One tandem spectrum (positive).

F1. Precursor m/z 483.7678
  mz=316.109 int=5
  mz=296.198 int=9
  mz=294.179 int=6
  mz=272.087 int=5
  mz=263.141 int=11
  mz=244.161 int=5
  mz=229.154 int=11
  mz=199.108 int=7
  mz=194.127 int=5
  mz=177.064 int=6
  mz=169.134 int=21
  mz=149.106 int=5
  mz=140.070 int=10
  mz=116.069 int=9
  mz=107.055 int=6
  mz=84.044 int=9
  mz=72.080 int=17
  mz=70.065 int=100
Small ions: 140.070 C7H10NO2+, 84.044 C4H6NO+, 70.065 C4H8N+. It comes off at 10.7 min.

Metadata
Sample origin: Pseudomonas aeruginosa
Instrument: timsTOF Pro
Study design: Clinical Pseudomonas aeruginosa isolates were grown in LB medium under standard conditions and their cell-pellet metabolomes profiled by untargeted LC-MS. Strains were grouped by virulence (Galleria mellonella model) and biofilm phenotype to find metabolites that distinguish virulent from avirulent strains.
Sample metadata: time: grown to OD600 about 2; method: reversed-phase C18 LC-MS, ESI positive, timsTOF Pro; strain: isolate MHH17704; extract: methanol; medium: LB medium; material: bacterial cell pellet
Dataset: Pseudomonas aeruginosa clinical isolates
Tags: Pseudomonas aeruginosa
